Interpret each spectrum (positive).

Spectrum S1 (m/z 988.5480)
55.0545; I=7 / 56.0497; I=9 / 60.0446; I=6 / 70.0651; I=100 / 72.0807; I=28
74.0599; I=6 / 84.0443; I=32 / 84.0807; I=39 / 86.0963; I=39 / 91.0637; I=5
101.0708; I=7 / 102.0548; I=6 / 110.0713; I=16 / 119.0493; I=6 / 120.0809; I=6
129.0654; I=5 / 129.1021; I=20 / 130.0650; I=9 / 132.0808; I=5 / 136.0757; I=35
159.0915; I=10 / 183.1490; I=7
By mass alone: 159.0915 C10H11N2+, 136.0757 C8H10NO+, 130.0650 C9H8N+, 110.0713 C5H8N3+, 102.0548 C4H8NO2+, 101.0708 C4H9N2O+, 86.0963 C5H12N+, 84.0807 C5H10N+, 84.0443 C4H6NO+, 74.0599 C3H8NO+, 72.0807 C4H10N+, 70.0651 C4H8N+, 60.0446 C2H6NO+, 56.0497 C3H6N+, 55.0545 C4H7+. It comes off at 4.7 min.

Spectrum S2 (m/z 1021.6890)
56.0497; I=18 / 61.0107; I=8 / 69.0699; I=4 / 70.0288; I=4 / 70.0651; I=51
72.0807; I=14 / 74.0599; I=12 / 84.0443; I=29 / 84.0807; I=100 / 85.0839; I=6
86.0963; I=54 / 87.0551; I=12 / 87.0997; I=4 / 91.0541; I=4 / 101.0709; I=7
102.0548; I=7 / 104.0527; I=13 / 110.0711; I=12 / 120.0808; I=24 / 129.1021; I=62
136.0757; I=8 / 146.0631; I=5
By mass alone: 136.0757 C8H10NO+, 110.0711 C5H8N3+, 102.0548 C4H8NO2+, 101.0709 C4H9N2O+, 87.0551 C3H7N2O+, 86.0963 C5H12N+, 84.0807 C5H10N+, 84.0443 C4H6NO+, 74.0599 C3H8NO+, 72.0807 C4H10N+, 70.0651 C4H8N+, 56.0497 C3H6N+. It comes off at 4.7 min.

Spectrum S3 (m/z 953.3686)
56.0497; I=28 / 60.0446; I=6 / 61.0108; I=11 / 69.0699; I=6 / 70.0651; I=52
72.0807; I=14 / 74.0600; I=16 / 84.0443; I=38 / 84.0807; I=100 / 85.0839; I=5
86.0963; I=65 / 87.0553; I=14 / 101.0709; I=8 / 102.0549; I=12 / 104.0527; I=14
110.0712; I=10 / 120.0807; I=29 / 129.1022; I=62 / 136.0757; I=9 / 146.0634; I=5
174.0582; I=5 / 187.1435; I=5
By mass alone: 136.0757 C8H10NO+, 110.0712 C5H8N3+, 102.0549 C4H8NO2+, 101.0709 C4H9N2O+, 87.0553 C3H7N2O+, 86.0963 C5H12N+, 84.0807 C5H10N+, 84.0443 C4H6NO+, 74.0600 C3H8NO+, 72.0807 C4H10N+, 70.0651 C4H8N+, 69.0699 C5H9+, 60.0446 C2H6NO+, 56.0497 C3H6N+. It comes off at 4.7 min.

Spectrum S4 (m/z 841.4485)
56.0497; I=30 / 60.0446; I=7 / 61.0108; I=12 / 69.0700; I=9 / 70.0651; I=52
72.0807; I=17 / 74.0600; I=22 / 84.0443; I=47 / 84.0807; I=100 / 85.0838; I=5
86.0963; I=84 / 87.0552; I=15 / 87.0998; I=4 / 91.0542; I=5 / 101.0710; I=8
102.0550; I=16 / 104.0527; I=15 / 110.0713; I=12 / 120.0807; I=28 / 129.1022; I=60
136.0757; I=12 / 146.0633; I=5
By mass alone: 136.0757 C8H10NO+, 110.0713 C5H8N3+, 102.0550 C4H8NO2+, 101.0710 C4H9N2O+, 91.0542 C7H7+, 87.0552 C3H7N2O+, 86.0963 C5H12N+, 84.0807 C5H10N+, 84.0443 C4H6NO+, 74.0600 C3H8NO+, 72.0807 C4H10N+, 70.0651 C4H8N+, 69.0700 C5H9+, 60.0446 C2H6NO+, 56.0497 C3H6N+. It comes off at 4.7 min.

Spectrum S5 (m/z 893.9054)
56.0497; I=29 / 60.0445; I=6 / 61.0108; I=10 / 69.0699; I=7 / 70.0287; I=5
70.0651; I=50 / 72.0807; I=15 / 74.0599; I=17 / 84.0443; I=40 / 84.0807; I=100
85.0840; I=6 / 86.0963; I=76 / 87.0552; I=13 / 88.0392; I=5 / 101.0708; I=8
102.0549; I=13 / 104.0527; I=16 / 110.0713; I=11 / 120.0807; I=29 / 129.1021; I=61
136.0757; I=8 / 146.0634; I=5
By mass alone: 136.0757 C8H10NO+, 110.0713 C5H8N3+, 102.0549 C4H8NO2+, 101.0708 C4H9N2O+, 88.0392 C3H6NO2+, 87.0552 C3H7N2O+, 86.0963 C5H12N+, 84.0807 C5H10N+, 84.0443 C4H6NO+, 74.0599 C3H8NO+, 72.0807 C4H10N+, 70.0651 C4H8N+, 70.0287 C3H4NO+, 69.0699 C5H9+, 60.0445 C2H6NO+, 56.0497 C3H6N+. It comes off at 4.7 min.

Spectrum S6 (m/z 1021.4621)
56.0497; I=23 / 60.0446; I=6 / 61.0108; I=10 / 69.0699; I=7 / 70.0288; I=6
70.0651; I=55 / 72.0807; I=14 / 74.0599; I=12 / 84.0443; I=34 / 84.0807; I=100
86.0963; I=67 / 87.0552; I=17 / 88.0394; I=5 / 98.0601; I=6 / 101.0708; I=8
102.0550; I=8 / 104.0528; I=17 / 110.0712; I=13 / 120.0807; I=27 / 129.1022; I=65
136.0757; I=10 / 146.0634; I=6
By mass alone: 136.0757 C8H10NO+, 110.0712 C5H8N3+, 102.0550 C4H8NO2+, 101.0708 C4H9N2O+, 98.0601 C5H8NO+, 87.0552 C3H7N2O+, 86.0963 C5H12N+, 84.0807 C5H10N+, 84.0443 C4H6NO+, 74.0599 C3H8NO+, 72.0807 C4H10N+, 70.0651 C4H8N+, 70.0288 C3H4NO+, 69.0699 C5H9+, 60.0446 C2H6NO+, 56.0497 C3H6N+. It comes off at 4.7 min.

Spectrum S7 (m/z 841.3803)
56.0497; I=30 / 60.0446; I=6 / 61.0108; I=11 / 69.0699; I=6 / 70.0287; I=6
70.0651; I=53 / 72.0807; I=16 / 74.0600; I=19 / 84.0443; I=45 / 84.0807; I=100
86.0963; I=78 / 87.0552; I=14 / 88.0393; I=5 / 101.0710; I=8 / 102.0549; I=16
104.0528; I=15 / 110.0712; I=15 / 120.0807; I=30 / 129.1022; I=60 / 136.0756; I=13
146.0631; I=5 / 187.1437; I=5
By mass alone: 136.0756 C8H10NO+, 110.0712 C5H8N3+, 102.0549 C4H8NO2+, 101.0710 C4H9N2O+, 88.0393 C3H6NO2+, 87.0552 C3H7N2O+, 86.0963 C5H12N+, 84.0807 C5H10N+, 84.0443 C4H6NO+, 74.0600 C3H8NO+, 72.0807 C4H10N+, 70.0651 C4H8N+, 70.0287 C3H4NO+, 69.0699 C5H9+, 60.0446 C2H6NO+, 56.0497 C3H6N+. It comes off at 4.7 min.

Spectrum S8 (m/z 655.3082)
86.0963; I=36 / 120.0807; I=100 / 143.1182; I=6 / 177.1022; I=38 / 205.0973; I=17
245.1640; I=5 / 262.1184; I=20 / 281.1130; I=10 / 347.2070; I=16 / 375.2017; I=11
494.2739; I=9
[M+H]+ of C32H42N6O9; a weak lead is CC(C)CC(NC(=O)CNC(=O)C(Cc1ccccc1)NC(=O)CN)C(=O)NC(Cc1ccccc1)C(=O)NC(CC(=O)O)C(=O)O or something close to it. Likely class: Polypeptides. It comes off at 4.7 min.
Structure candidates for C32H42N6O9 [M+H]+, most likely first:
  CC(C)CC(NC(=O)CNC(=O)C(Cc1ccccc1)NC(=O)CN)C(=O)NC(Cc1ccccc1)C(=O)NC(CC(=O)O)C(=O)O: 0.35
  CCC(C)C(NC(=O)CNC(=O)C(Cc1ccccc1)NC(=O)CN)C(=O)NC(Cc1ccccc1)C(=O)NC(CC(=O)O)C(=O)O (in silico): 0.03
  other: 0.62
Peaks:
  262.1184 = C13H16N3O3+
  245.1640 = C15H21N2O+
  205.0973 = C11H13N2O2+
  177.1022 = C10H13N2O+
  143.1182 = C7H15N2O+
  86.0963 = C5H12N+

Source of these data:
Source: Mus musculus
MS platform: Q Exactive
Sample metadata: material: liver; extract: 70% methanol
Dataset: BAAT knockout mouse metabolome
